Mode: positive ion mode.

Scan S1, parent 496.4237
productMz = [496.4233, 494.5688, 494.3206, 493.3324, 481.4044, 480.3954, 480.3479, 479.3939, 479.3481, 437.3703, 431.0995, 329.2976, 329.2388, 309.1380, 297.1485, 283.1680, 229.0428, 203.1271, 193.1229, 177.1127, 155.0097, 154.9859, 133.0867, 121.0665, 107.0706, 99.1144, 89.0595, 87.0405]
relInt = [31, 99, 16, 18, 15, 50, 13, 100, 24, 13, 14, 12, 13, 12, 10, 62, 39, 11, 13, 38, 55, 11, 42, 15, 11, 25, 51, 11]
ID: Ion formula probably C26H58NO7+. A better scan would help confirm this. RT = 421 s

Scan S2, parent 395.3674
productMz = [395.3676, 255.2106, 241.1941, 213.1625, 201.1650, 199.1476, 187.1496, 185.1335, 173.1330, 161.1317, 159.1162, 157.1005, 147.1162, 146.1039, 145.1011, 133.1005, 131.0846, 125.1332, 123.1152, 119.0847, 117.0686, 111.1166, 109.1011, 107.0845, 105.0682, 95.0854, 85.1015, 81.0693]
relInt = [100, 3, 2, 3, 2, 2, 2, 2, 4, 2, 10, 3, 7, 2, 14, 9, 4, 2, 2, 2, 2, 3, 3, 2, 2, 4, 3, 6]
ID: Ion formula probably C29H47+. Class: Steroids and steroid derivatives. Estimated probability 0.88. RT = 423 s.
Chance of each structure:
- Ikshusterol, CCC(CCC(C)C1CCC2C3C(O)C=C4CC(O)CCC4(C)C3CCC12C)C(C)C as [M+H-2H2O]+ (0.19)
- Stigmast-4-ene-3,6-diol, CCC(CCC(C)C1CCC2C3CC(O)C4=CC(O)CCC4(C)C3CCC12C)C(C)C as [M+H-2H2O]+ (0.04)
- CCC(CCC(C)C1CCC2C3C=CC4=CC=CCC4(C)C3CCC12C)C(C)C as [M+H]+ (0.04)
- something else (0.73)
Peak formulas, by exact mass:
- 395.3676 = precursor
- 255.2106 = C19H27+
- 241.1941 = C18H25+
- 213.1625 = C16H21+
- 199.1476 = C15H19+
- 173.1330 = C13H17+
- 161.1317 = C12H17+
- 159.1162 = C12H15+
- 157.1005 = C12H13+
- 147.1162 = C11H15+
- 145.1011 = C11H13+
- 133.1005 = C10H13+
- 131.0846 = C10H11+
- 125.1332 = C9H17+
- 119.0847 = C9H11+
- 111.1166 = C8H15+
- 109.1011 = C8H13+
- 107.0845 = C8H11+
- 95.0854 = C7H11+
- 85.1015 = C6H13+
- 81.0693 = C6H9+

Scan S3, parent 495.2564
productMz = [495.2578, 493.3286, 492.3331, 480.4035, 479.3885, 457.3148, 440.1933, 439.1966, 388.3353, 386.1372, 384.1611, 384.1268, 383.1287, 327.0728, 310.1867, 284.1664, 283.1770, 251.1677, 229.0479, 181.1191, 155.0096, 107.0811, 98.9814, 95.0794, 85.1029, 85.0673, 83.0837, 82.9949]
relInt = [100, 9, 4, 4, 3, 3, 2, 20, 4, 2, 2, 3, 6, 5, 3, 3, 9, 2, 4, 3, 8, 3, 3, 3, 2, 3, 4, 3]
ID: Fragments with one fitting formula: 107.0811 C3H11N2O2+. No confident formula. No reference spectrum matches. RT = 425 s

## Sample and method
Species: Homo sapiens
Mass spectrometer: maXis
Sample metadata: material: feces
Dataset: Danone fermentation study
